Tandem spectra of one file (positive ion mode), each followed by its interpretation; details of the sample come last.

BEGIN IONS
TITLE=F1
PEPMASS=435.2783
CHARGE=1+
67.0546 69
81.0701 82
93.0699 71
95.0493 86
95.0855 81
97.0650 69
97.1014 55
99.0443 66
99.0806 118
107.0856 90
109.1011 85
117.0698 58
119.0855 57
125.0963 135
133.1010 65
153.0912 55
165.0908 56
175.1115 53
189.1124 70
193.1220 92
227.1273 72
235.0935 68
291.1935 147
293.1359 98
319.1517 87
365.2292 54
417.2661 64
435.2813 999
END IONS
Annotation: Best ion formula, uncertain: C21H40NO8+. The selected precursor is its M+1 isotope peak. RT = 3.0 min

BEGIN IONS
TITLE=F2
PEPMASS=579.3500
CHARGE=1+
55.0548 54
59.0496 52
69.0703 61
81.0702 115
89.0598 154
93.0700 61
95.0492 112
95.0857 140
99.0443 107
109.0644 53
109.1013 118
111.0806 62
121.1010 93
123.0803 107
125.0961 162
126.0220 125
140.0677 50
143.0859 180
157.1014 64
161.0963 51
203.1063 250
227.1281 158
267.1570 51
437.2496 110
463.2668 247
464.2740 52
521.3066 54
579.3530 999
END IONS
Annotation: Low-mass fragments fit 157.1014 C12H13+, 143.0859 C11H11+, 121.1010 C9H13+, 109.1013 C8H13+, 95.0857 C7H11+, 93.0700 C7H9+, 89.0598 C4H9O2+, 81.0702 C6H9+, 69.0703 C5H9+, 59.0496 C3H7O+, 55.0548 C4H7+. Possible markers: 89.0598 (polyethylene glycol unit). Candidate ion formulas, none certain: C30H52NaO9+ (95% of fragment height). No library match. RT = 3.0 min

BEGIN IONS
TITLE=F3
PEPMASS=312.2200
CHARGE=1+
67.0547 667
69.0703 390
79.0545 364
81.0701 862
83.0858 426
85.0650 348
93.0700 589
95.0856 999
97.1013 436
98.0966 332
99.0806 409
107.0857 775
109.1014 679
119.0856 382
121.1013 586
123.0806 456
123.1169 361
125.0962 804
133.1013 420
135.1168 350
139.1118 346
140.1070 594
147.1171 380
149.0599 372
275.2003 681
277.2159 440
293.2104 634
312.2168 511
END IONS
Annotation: Low-mass fragments fit 147.1171 C11H15+, 135.1168 C10H15+, 133.1013 C10H13+, 123.1169 C9H15+, 121.1013 C9H13+, 119.0856 C9H11+, 109.1014 C8H13+, 107.0857 C8H11+, 98.0966 C6H12N+, 97.1013 C7H13+, 95.0856 C7H11+, 93.0700 C7H9+, 83.0858 C6H11+, 81.0701 C6H9+, 79.0545 C6H7+, 69.0703 C5H9+, 67.0547 C5H7+. No formula scored well. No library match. RT = 3.0 min

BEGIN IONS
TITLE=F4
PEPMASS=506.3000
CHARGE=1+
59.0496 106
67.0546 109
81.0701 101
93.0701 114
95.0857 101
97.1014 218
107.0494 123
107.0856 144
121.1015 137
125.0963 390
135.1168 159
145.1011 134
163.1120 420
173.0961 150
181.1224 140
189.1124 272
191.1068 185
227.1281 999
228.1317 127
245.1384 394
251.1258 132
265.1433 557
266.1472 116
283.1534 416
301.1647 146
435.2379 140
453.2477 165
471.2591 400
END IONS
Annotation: Best ion formula, uncertain: C24H44NO10+. RT = 3.0 min.
Annotated peaks: 471.2591 C24H39O9+; 453.2477 C24H37O8+; 435.2379 C24H35O7+; 301.1647 C15H25O6+; 283.1534 C15H23O5+; 265.1433 C15H21O4+; 245.1384 C12H21O5+; 227.1281 C12H19O4+; 191.1068 C12H15O2+; 189.1124 C9H17O4+; 181.1224 C11H17O2+; 173.0961 C12H13O+; 163.1120 C11H15O+; 145.1011 C11H13+; 135.1168 C10H15+; 125.0963 C8H13O+; 121.1015 C9H13+; 107.0856 C8H11+; 107.0494 C7H7O+; 97.1014 C7H13+; 95.0857 C7H11+; 93.0701 C7H9+; 81.0701 C6H9+; 67.0546 C5H7+; 59.0496 C3H7O+

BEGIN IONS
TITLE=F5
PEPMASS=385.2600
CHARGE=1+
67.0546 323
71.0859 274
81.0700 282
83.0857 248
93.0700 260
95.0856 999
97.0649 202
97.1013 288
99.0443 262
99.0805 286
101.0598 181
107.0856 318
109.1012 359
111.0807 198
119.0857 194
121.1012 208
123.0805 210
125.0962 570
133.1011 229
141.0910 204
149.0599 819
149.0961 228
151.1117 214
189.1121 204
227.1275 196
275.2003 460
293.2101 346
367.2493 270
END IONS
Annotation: Best ion formula, uncertain: C21H37O6+. RT = 3.0 min.
Annotated peaks: 367.2493 C21H35O5+; 293.2101 C18H29O3+; 275.2003 C18H27O2+; 227.1275 C12H19O4+; 189.1121 C9H17O4+; 151.1117 C10H15O+; 149.0961 C10H13O+; 149.0599 C9H9O2+; 141.0910 C8H13O2+; 133.1011 C10H13+; 125.0962 C8H13O+; 123.0805 C8H11O+; 121.1012 C9H13+; 119.0857 C9H11+; 111.0807 C7H11O+; 109.1012 C8H13+; 107.0856 C8H11+; 101.0598 C5H9O2+; 99.0805 C6H11O+; 99.0443 C5H7O2+; 97.1013 C7H13+; 97.0649 C6H9O+; 95.0856 C7H11+; 93.0700 C7H9+; 83.0857 C6H11+; 81.0700 C6H9+; 71.0859 C5H11+; 67.0546 C5H7+

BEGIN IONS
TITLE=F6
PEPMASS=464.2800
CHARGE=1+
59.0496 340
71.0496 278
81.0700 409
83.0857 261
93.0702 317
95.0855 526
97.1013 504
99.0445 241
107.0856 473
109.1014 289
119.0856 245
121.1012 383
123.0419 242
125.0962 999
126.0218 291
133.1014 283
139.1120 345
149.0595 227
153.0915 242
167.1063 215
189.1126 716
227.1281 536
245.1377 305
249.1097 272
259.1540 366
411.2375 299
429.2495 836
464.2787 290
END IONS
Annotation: Low-mass fragments fit 133.1014 C10H13+, 121.1012 C9H13+, 119.0856 C9H11+, 109.1014 C8H13+, 107.0856 C8H11+, 99.0445 C5H7O2+, 97.1013 C7H13+, 95.0855 C7H11+, 93.0702 C7H9+, 83.0857 C6H11+, 81.0700 C6H9+, 71.0496 C4H7O+, 59.0496 C3H7O+. No formula scored well. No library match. RT = 3.0 min

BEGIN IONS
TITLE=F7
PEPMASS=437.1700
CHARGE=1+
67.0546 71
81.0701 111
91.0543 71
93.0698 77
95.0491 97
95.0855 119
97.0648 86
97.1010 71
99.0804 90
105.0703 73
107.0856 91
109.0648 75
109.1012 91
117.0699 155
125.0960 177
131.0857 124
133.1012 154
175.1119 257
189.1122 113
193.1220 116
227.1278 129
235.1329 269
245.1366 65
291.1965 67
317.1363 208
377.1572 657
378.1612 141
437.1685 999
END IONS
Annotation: Low-mass fragments fit 133.1012 C10H13+, 131.0857 C10H11+, 117.0699 C9H9+, 109.1012 C8H13+, 107.0856 C8H11+, 105.0703 C8H9+, 97.1010 C7H13+, 95.0855 C7H11+, 93.0698 C7H9+, 91.0543 C7H7+, 81.0701 C6H9+, 67.0546 C5H7+. No formula scored well. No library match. RT = 3.1 min

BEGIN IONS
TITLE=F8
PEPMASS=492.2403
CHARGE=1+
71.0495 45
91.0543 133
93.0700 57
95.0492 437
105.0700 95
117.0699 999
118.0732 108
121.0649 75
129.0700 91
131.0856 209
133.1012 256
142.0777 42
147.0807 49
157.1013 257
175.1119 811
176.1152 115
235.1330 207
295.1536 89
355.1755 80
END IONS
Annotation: Ion C22H38NO11+, likely [M+NH4]+ of C22H34O11; structure open. RT = 3.1 min.
Annotated peaks: 355.1755 C18H27O7+; 295.1536 C16H23O5+; 235.1330 C14H19O3+; 175.1119 C12H15O+; 157.1013 C12H13+; 147.0807 C10H11O+; 133.1012 C10H13+; 131.0856 C10H11+; 129.0700 C10H9+; 121.0649 C8H9O+; 117.0699 C9H9+; 105.0700 C8H9+; 95.0492 C6H7O+; 93.0700 C7H9+; 91.0543 C7H7+; 71.0495 C4H7O+

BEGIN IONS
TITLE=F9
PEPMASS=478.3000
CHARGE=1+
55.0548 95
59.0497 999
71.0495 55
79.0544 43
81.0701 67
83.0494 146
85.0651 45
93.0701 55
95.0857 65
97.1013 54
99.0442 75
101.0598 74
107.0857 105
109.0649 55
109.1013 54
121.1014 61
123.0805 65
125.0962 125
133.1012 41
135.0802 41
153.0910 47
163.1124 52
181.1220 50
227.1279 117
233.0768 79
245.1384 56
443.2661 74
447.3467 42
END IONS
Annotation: Ion C23H44NO9+, likely [M+NH4]+ of C23H40O9; structure open. RT = 3.1 min.
Annotated peaks: 443.2661 C23H39O8+; 245.1384 C12H21O5+; 227.1279 C12H19O4+; 181.1220 C11H17O2+; 163.1124 C11H15O+; 153.0910 C9H13O2+; 135.0802 C9H11O+; 133.1012 C10H13+; 125.0962 C8H13O+; 123.0805 C8H11O+; 121.1014 C9H13+; 109.1013 C8H13+; 109.0649 C7H9O+; 107.0857 C8H11+; 101.0598 C5H9O2+; 99.0442 C5H7O2+; 97.1013 C7H13+; 95.0857 C7H11+; 93.0701 C7H9+; 85.0651 C5H9O+; 83.0494 C5H7O+; 81.0701 C6H9+; 79.0544 C6H7+; 71.0495 C4H7O+; 59.0497 C3H7O+; 55.0548 C4H7+

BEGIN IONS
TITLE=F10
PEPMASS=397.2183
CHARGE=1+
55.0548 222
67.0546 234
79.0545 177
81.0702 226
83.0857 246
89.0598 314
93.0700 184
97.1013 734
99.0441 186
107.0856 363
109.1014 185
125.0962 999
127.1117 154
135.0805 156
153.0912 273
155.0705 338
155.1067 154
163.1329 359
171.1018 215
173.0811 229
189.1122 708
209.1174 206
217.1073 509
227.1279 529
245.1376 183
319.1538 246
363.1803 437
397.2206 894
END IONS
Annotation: Low-mass fragments fit 163.1329 C8H19O3+, 109.1014 C8H13+, 107.0856 C8H11+, 97.1013 C7H13+, 93.0700 C7H9+, 89.0598 C4H9O2+, 83.0857 C6H11+, 81.0702 C6H9+, 79.0545 C6H7+, 67.0546 C5H7+, 55.0548 C4H7+. Possible markers: 89.0598 (polyethylene glycol unit). Candidate ion formulas, none certain: C19H34NaO7+ (100% of fragment height). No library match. RT = 3.1 min

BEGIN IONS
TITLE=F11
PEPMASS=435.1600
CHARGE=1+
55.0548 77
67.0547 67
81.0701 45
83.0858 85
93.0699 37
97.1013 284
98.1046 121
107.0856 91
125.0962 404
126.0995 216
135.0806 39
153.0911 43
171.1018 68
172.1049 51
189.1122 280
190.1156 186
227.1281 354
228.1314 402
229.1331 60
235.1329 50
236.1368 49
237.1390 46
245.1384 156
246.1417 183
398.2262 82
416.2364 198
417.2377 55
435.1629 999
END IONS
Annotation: Low-mass fragments fit 107.0856 C8H11+, 97.1013 C7H13+, 93.0699 C7H9+, 83.0858 C6H11+, 81.0701 C6H9+, 67.0547 C5H7+, 55.0548 C4H7+. No formula scored well. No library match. RT = 3.1 min

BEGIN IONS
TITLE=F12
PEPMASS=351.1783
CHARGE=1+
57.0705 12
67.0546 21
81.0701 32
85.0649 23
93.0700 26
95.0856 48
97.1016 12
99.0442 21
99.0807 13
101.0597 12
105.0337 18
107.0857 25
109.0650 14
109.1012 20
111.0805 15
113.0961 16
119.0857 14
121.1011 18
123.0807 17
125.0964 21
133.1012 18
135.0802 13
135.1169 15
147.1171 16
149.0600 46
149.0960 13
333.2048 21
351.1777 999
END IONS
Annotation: Ion C17H28NaO6+, likely [M+Na]+ of C17H28O6; structure open. This ion alone may not settle the call. RT = 3.1 min.
Annotated peaks: 351.1777 precursor; 149.0960 C10H13O+; 149.0600 C9H9O2+; 147.1171 C11H15+; 135.1169 C10H15+; 135.0802 C9H11O+; 133.1012 C10H13+; 125.0964 C8H13O+; 123.0807 C8H11O+; 121.1011 C9H13+; 119.0857 C9H11+; 113.0961 C7H13O+; 111.0805 C7H11O+; 109.1012 C8H13+; 109.0650 C7H9O+; 107.0857 C8H11+; 105.0337 C7H5O+; 101.0597 C5H9O2+; 99.0807 C6H11O+; 99.0442 C5H7O2+; 97.1016 C7H13+; 95.0856 C7H11+; 93.0700 C7H9+; 85.0649 C5H9O+; 81.0701 C6H9+; 67.0546 C5H7+; 57.0705 C4H9+

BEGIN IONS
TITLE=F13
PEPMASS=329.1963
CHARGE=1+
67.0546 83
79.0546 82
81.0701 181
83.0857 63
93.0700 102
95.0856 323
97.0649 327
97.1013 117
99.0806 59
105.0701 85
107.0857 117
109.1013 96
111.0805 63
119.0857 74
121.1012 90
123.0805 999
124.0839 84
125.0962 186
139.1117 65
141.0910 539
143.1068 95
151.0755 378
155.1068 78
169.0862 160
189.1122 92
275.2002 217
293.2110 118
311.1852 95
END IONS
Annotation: Ion C17H29O6+, likely [M+H]+ of C17H28O6; structure open. RT = 3.1 min.
Annotated peaks: 311.1852 C17H27O5+; 189.1122 C9H17O4+; 169.0862 C9H13O3+; 155.1068 C9H15O2+; 151.0755 C9H11O2+; 143.1068 C8H15O2+; 141.0910 C8H13O2+; 139.1117 C9H15O+; 125.0962 C8H13O+; 123.0805 C8H11O+; 121.1012 C9H13+; 119.0857 C9H11+; 111.0805 C7H11O+; 109.1013 C8H13+; 107.0857 C8H11+; 105.0701 C8H9+; 99.0806 C6H11O+; 97.1013 C7H13+; 97.0649 C6H9O+; 95.0856 C7H11+; 93.0700 C7H9+; 83.0857 C6H11+; 81.0701 C6H9+; 79.0546 C6H7+; 67.0546 C5H7+

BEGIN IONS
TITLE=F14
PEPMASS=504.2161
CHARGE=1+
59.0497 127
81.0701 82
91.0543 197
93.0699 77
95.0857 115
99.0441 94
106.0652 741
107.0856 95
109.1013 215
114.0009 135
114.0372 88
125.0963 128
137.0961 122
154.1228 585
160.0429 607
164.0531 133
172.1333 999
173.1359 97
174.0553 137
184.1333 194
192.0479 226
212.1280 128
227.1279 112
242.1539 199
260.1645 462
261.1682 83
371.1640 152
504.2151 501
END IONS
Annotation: Low-mass fragments fit 109.1013 C8H13+, 107.0856 C8H11+, 106.0652 C7H8N+, 95.0857 C7H11+, 93.0699 C7H9+, 91.0543 C7H7+, 81.0701 C6H9+, 59.0497 C3H7O+. Possible markers: 91.0543 (benzyl or tropylium). No formula scored well. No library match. RT = 3.1 min

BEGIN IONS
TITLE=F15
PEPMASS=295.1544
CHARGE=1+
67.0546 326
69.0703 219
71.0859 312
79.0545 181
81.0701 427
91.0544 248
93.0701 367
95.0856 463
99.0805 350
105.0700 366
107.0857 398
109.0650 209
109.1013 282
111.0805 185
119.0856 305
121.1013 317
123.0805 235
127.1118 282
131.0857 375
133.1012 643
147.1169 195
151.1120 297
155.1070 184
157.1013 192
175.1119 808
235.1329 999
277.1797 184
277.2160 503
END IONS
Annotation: Ion C16H23O5+, likely [M+H]+ of C16H22O5; structure open. This scan alone may not settle the call. RT = 3.1 min.
Annotated peaks: 235.1329 C14H19O3+; 175.1119 C12H15O+; 157.1013 C12H13+; 155.1070 C9H15O2+; 151.1120 C10H15O+; 147.1169 C11H15+; 133.1012 C10H13+; 131.0857 C10H11+; 127.1118 C8H15O+; 123.0805 C8H11O+; 121.1013 C9H13+; 119.0856 C9H11+; 111.0805 C7H11O+; 109.1013 C8H13+; 109.0650 C7H9O+; 107.0857 C8H11+; 105.0700 C8H9+; 99.0805 C6H11O+; 95.0856 C7H11+; 93.0701 C7H9+; 91.0544 C7H7+; 81.0701 C6H9+; 79.0545 C6H7+; 71.0859 C5H11+; 69.0703 C5H9+; 67.0546 C5H7+

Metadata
Organism or sample type: Homo sapiens
Instrument: Q Exactive
Study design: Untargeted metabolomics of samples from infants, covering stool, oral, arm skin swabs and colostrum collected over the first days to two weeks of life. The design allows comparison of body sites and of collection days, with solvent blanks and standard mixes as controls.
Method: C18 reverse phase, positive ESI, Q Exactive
Material: feces
Time: day 1
Extract: ethanol-water (9:1)
